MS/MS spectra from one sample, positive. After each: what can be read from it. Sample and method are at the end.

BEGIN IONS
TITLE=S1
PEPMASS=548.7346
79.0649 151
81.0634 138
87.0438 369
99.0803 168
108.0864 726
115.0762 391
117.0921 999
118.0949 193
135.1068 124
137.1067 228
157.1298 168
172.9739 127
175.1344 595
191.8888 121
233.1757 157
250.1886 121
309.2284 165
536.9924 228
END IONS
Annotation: Low-mass fragments fit 117.0921 C6H13O2+, 115.0762 C6H11O2+, 87.0438 C4H7O2+. No confident formula. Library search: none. It comes off at 533 s.

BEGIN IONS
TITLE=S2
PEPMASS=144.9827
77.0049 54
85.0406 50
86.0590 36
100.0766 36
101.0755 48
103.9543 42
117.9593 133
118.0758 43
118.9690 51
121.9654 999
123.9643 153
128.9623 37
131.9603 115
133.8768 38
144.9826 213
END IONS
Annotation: Reads as inorganic or metal-containing ion. Confidence 0.80. It comes off at 533 s.

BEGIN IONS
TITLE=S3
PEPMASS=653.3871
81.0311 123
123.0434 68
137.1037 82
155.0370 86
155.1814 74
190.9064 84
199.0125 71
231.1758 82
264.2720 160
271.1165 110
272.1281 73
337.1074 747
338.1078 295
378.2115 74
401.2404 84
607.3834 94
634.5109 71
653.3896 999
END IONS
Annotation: Neutral losses: CH2O2 to 607.3834. No confident formula. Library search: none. It comes off at 534 s.

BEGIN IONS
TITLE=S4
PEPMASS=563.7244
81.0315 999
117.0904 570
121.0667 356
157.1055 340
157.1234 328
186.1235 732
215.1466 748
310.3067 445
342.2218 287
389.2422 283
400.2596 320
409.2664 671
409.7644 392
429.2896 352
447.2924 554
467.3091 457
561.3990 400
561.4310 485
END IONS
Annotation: Low-mass fragments fit 157.1234 C9H17O2+. No confident formula. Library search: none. It comes off at 535 s.

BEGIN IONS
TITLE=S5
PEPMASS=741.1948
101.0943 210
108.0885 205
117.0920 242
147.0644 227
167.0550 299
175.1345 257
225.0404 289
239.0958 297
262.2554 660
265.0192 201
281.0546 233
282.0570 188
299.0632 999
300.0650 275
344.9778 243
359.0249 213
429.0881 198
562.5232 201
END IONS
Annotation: Low-mass fragments fit 117.0920 C6H13O2+. No confident formula. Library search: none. It comes off at 536 s.

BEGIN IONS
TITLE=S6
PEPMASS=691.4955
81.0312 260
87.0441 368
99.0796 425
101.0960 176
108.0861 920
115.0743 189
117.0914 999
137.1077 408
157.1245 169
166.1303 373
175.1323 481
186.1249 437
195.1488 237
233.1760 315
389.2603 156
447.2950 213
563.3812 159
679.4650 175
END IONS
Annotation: Low-mass fragments fit 137.1077 C8H13N2+, 87.0441 C4H7O2+. No confident formula. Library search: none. It comes off at 540 s.

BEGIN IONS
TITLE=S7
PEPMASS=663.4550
111.0452 104
117.0915 123
147.1173 95 C11H15+
159.1213 121
177.0890 106
261.1639 108
267.1286 93
273.0597 104
291.1598 110
311.0146 99
327.0797 279
383.1421 476 C22H24O4P+
435.2987 93
439.2070 999 C26H32O4P+
495.2591 497
551.3312 292 C34H48O4P+
607.3851 447
608.3989 167 C38H57O4P+•
END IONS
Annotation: C42H64O4P+; most likely C42H63O4P as [M+H]+. No structure assigned. Class: Organic phosphoric acids and derivatives. Confidence 0.81. It comes off at 540 s.
Ranked candidates for C42H63O4P [M+H]+: Tris(2,4-di-tert-butylphenyl)phosphate, CC(C)(C)c1ccc(OP(=O)(Oc2ccc(C(C)(C)C)cc2C(C)(C)C)Oc2ccc(C(C)(C)C)cc2C(C)(C)C)c(C(C)(C)C)c1 22%; tris(2,6-ditert-butylphenyl) phosphate, CC(C)(C)c1cccc(C(C)(C)C)c1OP(=O)(Oc1c(C(C)(C)C)cccc1C(C)(C)C)Oc1c(C(C)(C)C)cccc1C(C)(C)C 5%; something else 73%

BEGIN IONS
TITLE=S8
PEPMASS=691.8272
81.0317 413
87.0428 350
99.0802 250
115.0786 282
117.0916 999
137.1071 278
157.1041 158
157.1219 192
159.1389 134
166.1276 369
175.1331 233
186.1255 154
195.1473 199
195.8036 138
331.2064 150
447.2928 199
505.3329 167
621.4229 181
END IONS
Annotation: Low-mass fragments fit 159.1389 C9H19O2+. No confident formula. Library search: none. It comes off at 541 s.

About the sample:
Sample origin: Homo sapiens
MS platform: maXis
Study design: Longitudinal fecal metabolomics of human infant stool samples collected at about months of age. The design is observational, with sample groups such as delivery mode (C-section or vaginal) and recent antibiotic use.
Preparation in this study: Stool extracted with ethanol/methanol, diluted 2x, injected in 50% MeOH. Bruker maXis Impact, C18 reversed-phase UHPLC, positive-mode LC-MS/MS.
Clinical group: born by C-section
Material: stool
Extract: 90% EtOH
Treatment: antibiotic use within <1 week
Study: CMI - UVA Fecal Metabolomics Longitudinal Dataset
